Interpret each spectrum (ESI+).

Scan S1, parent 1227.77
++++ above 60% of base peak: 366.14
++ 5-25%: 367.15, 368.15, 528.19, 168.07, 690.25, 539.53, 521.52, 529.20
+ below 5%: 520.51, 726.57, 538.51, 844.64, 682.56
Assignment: Ion formula probably C60H111N2O23+. Confidence 0.57. Elutes at 8.7 min.
Possible structures for C60H110N2O23 [M+H]+ (probability): Gb4Cer d18:1/16:0, CCCCCCCCCCCCCC=CC(O)C(COC1OC(CO)C(OC2OC(CO)C(OC3OC(CO)C(O)C(OC4OC(CO)C(O)C(O)C4NC(C)=O)C3O)C(O)C2O)C(O)C1O)NC(=O)CCCCCCCCCCCCCCC, p=0.13; GA1 d18:1/16:0, CCCCCCCCCCCCCC=CC(O)C(COC1OC(CO)C(OC2OC(CO)C(OC3OC(CO)C(O)C(OC4OC(CO)C(O)C(O)C4O)C3NC(C)=O)C(O)C2O)C(O)C1O)NC(=O)CCCCCCCCCCCCCCC, p=0.08; GA1 d18:0/32:6, CCCCCCCCCC=CCCCCC(=O)NC(COC1OC(CO)C(OC2OC(CO)C(OC3OC(CO)C(O)C(OC4OC(CO)C(O)C(O)C4O)C3NC(C)=O)C(O)C2O)C(O)C1O)C(O)CCCCCCCCCCCCCCC, p=0.07; GA1 d18:0/28:5, CCCCCCC=CCCCCCCCC(=O)NC(COC1OC(CO)C(OC2OC(CO)C(OC3OC(CO)C(O)C(OC4OC(CO)C(O)C(O)C4O)C3NC(C)=O)C(O)C2O)C(O)C1O)C(O)CCCCCCCCCCCCCCC, p=0.05; GA1 d20:0/14:1, CCCCC=CCCCCCCCC(=O)NC(COC1OC(CO)C(OC2OC(CO)C(OC3OC(CO)C(O)C(OC4OC(CO)C(O)C(O)C4O)C3NC(C)=O)C(O)C2O)C(O)C1O)C(O)CCCCCCCCCCCCCCCCC, p=0.04; something else, p=0.63

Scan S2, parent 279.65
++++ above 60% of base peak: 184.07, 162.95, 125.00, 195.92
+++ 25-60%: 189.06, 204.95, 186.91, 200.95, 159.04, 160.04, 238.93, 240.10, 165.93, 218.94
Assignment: Reads as inorganic or metal-containing ion. Confidence 0.65. Elutes at 6.0 min.

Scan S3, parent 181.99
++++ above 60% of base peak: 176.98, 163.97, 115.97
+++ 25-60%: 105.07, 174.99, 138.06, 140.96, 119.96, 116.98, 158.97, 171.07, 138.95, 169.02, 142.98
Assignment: Reads as inorganic or metal-containing ion. Confidence 0.65. Elutes at 6.5 min.

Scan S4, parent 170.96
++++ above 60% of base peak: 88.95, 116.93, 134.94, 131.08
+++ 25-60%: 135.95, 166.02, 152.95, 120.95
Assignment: Reads as inorganic or metal-containing ion. Confidence 0.65. Elutes at 6.1 min.

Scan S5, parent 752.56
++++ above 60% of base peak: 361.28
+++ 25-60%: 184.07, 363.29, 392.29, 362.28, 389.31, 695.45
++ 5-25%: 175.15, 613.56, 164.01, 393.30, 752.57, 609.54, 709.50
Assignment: Ion formula probably C43H79NO7P+. Elutes at 9.0 min.

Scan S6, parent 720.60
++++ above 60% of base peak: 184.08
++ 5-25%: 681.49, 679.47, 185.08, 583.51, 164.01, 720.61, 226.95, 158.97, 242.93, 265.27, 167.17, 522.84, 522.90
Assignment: A weak lead: PC O-32:0, C40H82NO7P, [M+H]+. A better scan would help confirm this. Confidence 0.69. Elutes at 9.7 min.

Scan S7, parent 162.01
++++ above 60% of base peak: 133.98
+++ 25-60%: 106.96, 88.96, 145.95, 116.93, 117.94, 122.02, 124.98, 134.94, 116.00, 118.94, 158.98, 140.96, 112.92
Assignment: Reads as inorganic or metal-containing ion. Confidence 0.65. Elutes at 5.6 min.

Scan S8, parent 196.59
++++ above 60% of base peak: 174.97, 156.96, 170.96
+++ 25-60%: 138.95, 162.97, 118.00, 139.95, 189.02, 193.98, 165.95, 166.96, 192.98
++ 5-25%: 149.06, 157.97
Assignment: Reads as inorganic or metal-containing ion. Confidence 0.65. Elutes at 6.5 min.

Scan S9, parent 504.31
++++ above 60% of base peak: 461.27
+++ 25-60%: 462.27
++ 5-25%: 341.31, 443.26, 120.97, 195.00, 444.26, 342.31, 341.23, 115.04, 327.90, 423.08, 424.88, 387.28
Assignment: Probably LPE 18:0, C23H48NO7P, as [M+Na]+. Confidence 0.74. Elutes at 6.7 min.

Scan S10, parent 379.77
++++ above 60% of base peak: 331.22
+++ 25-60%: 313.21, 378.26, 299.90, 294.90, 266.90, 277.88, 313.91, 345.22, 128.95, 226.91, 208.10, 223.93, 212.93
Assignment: Reads as inorganic or metal-containing ion. Confidence 0.65. Elutes at 7.4 min.

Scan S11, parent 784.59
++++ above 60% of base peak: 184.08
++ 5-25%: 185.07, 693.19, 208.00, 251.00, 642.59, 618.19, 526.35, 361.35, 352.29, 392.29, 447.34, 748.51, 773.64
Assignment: C44H83NO8P+; most likely C44H82NO8P as [M+H]+. No structure assigned. Confidence 0.74. Elutes at 7.3 min.

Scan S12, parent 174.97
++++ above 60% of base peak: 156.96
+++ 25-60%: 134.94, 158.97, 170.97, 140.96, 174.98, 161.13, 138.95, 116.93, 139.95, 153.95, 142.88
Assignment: Reads as inorganic or metal-containing ion. Confidence 0.65. Elutes at 7.3 min.

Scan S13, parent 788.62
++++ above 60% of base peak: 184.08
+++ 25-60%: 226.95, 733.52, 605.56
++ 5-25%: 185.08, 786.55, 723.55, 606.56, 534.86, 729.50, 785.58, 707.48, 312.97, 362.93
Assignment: A weak lead: PC 36:1, C44H86NO8P, [M+H]+. Elutes at 10.2 min.

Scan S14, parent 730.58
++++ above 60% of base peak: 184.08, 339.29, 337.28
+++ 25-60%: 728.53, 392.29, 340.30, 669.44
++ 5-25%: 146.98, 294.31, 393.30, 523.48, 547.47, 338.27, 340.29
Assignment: Ion formula probably C41H81NO7P+. Elutes at 8.1 min.

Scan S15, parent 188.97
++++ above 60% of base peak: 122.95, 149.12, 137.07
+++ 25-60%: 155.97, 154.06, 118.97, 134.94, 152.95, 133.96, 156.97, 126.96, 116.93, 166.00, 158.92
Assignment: Reads as inorganic or metal-containing ion. Confidence 0.65. Elutes at 5.4 min.

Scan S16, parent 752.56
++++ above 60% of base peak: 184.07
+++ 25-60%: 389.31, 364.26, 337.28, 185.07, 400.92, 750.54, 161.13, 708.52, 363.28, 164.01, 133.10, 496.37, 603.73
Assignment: Ion formula probably C43H79NO7P+. Elutes at 7.4 min.

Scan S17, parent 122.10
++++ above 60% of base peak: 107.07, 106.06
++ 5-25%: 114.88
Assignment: Ion formula probably C8H12N+. Elutes at 9.0 min.

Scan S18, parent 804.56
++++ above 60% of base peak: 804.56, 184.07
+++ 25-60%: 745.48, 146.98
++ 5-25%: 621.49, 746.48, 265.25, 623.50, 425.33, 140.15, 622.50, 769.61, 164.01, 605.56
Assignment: Ion formula probably C44H80NNaO8P+. Another ion of the same compound would help confirm this. Confidence 0.68. Elutes at 8.1 min.

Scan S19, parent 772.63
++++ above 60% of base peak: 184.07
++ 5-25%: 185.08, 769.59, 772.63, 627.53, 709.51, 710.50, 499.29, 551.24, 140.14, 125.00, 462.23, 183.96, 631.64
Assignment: Probably PC O-36:2, C44H86NO7P, as [M+H]+. Confidence 0.74. Elutes at 6.9 min.

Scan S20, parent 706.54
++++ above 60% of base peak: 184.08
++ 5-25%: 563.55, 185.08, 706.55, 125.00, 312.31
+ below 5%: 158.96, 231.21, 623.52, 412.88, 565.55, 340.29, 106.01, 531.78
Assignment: Probably PC 30:0, C38H76NO8P, as [M+H]+. Confidence 0.74. Elutes at 8.1 min.

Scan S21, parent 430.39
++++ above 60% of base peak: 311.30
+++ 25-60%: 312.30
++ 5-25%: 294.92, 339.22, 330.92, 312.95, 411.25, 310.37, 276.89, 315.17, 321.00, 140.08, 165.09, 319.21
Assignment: Ion formula probably C25H52NO4+. A better scan would help confirm this. Elutes at 7.0 min.

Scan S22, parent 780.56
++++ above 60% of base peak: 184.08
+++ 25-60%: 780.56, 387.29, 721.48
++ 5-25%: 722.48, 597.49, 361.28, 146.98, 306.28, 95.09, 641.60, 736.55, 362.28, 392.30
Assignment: Ion formula probably C42H80NNaO8P+. Another ion of the same compound would help confirm this. Confidence 0.77. Elutes at 9.6 min.

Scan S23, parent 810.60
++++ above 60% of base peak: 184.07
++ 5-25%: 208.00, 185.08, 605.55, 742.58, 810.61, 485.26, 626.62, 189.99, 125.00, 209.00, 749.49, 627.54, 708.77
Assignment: Probably PC 38:4, C46H84NO8P, as [M+H]+. Confidence 0.78. Elutes at 8.1 min.

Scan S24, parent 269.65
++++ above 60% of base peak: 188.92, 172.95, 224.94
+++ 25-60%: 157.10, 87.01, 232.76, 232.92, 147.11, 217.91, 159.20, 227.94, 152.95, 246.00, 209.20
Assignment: Reads as inorganic or metal-containing ion. Confidence 0.65. Elutes at 6.8 min.

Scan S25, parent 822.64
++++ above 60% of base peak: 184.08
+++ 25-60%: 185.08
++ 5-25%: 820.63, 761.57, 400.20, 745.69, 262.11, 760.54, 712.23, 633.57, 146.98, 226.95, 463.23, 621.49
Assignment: C48H89NO7P+; most likely C48H88NO7P as [M+H]+. No structure assigned. Confidence 0.74. Elutes at 8.1 min.

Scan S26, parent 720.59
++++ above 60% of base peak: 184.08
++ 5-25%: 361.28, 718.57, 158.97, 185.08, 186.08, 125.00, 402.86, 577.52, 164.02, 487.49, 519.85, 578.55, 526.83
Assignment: C40H83NO7P+; most likely C40H82NO7P as [M+H]+. No structure assigned. Likely class: Glycerophospholipids. Confidence 0.74. Elutes at 9.3 min.

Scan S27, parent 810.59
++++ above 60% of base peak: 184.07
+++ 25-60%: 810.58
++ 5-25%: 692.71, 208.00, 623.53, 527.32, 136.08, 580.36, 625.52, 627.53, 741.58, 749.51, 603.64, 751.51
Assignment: Ion formula probably C44H86KNO7P+. Another ion of the same compound would help confirm this. Confidence 0.54. Elutes at 7.4 min.

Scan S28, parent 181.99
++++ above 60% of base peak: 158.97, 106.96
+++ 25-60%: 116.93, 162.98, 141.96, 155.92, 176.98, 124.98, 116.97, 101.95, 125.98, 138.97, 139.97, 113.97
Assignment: Reads as inorganic or metal-containing ion. Confidence 0.65. Elutes at 5.3 min.

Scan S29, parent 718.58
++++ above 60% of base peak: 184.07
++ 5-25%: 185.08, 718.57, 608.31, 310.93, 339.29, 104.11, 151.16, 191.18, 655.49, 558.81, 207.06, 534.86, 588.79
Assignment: C40H81NO7P+; most likely C40H80NO7P as [M+H]+. No structure assigned. Likely class: Glycerophospholipids. Confidence 0.78. Elutes at 9.2 min.

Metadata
Source: Homo sapiens
Mass spectrometer: maXis
Preparation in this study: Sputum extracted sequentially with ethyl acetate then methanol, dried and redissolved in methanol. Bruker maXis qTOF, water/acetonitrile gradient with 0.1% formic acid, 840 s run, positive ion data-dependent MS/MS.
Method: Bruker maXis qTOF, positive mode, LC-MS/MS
Clinical group: cystic fibrosis
Extract: ethyl acetate then methanol
Material: sputum
Data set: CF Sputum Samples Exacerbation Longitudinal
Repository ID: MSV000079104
